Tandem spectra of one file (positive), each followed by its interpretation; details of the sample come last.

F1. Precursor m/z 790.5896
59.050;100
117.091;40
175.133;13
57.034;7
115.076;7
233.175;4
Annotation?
Likely CC(O)COC(C)COC(C)COC(C)COC(C)COC(C)COC(C)COC(C)COC(C)COC(C)COC(C)COC(C)COC(C)CO (C39H80O14, [M+NH4]+). Elutes at 311 s.
Structure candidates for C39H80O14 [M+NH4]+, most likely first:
- CC(O)COC(C)COC(C)COC(C)COC(C)COC(C)COC(C)COC(C)COC(C)COC(C)COC(C)COC(C)COC(C)CO, p=0.77
- other, p=0.23
Peak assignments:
- 175.133 C9H19O3+
- 117.091 C6H13O2+
- 115.076 C6H11O2+
- 59.050 C3H7O+
- 57.034 C3H5O+

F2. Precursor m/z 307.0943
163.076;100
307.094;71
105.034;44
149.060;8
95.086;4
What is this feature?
Tentatively CC(COC(=O)c1ccccc1)OC(=O)c1ccccc1 (C17H16O4, [M+Na]+). Elutes at 313 s.
Structure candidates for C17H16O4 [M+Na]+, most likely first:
- CC(COC(=O)c1ccccc1)OC(=O)c1ccccc1, p=0.56
- 3-benzoyloxypropyl benzoate, O=C(OCCCOC(=O)c1ccccc1)c1ccccc1, p=0.18
- other, p=0.26
Peak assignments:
- 307.094 precursor
- 163.076 C10H11O2+ (loss of C7H5NaO2)
- 149.060 C9H9O2+ (loss of C8H7NaO2)
- 105.034 C7H5O+

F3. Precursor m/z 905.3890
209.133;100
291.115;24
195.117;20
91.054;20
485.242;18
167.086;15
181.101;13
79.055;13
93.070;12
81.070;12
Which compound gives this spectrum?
Small ions: 93.070 C7H9+, 91.054 C7H7+, 81.070 C6H9+, 79.055 C6H7+. Formula: undetermined. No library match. Elutes at 312 s.

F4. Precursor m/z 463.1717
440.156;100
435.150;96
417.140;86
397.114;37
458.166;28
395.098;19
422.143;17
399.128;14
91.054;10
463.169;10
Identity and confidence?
Small ions: 91.054 C7H7+. Formula: undetermined. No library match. Elutes at 313 s.

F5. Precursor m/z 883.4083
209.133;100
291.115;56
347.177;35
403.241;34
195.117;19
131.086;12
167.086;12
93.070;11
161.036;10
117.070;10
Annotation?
Small ions: 131.086 C10H11+, 117.070 C9H9+, 93.070 C7H9+. Formula: undetermined. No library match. Elutes at 313 s.

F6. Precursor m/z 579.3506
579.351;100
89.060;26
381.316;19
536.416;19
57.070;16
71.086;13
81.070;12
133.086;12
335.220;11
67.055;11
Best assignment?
Ion formula probably C30H52NaO9+. This ion alone may not settle the call. Elutes at 314 s.
Peak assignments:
- 579.351 precursor
- 381.316 C27H41O+ (loss of C3H11NaO8)
- 335.220 C18H32NaO4+
- 133.086 C6H13O3+
- 89.060 C4H9O2+
- 81.070 C6H9+
- 71.086 C5H11+
- 67.055 C5H7+
- 57.070 C4H9+

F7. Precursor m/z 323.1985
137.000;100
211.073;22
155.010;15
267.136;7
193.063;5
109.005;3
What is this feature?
Likely butyl 3-dibutoxyphosphorylpropanoate, CCCCOC(=O)CCP(=O)(OCCCC)OCCCC (C15H31O5P, [M+H]+). Elutes at 312 s.
Structure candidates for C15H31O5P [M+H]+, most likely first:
- butyl 3-dibutoxyphosphorylpropanoate, CCCCOC(=O)CCP(=O)(OCCCC)OCCCC, p=0.73
- other, p=0.27
Peak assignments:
- 267.136 C11H24O5P+ (loss of C4H8)
- 211.073 C7H16O5P+ (loss of C8H16)
- 193.063 C7H14O4P+ (loss of C8H18O)
- 155.010 C3H8O5P+ (loss of C12H24)
- 137.000 C3H6O4P+ (loss of C12H26O)

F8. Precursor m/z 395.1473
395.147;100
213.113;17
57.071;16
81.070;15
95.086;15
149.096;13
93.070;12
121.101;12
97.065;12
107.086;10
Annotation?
C21H24NaO6+; most likely C21H24O6 as [M+Na]+. No structure assigned. Elutes at 309 s.
Peak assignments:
- 395.147 precursor
- 213.113 C11H17O4+ (loss of C10H7NaO2)
- 149.096 C10H13O+
- 121.101 C9H13+
- 107.086 C8H11+
- 97.065 C6H9O+
- 95.086 C7H11+
- 93.070 C7H9+
- 81.070 C6H9+
- 57.071 C4H9+

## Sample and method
Source: Homo sapiens
MS platform: Q Exactive
Clinical group: Staphylococcus aureus device infection
Extract: methanol-water (4:1)
Time: day 11
Treatment: bacteriophage therapy with antibiotics
Method: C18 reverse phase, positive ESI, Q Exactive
Material: saliva swab
Data set: Bacteriophage
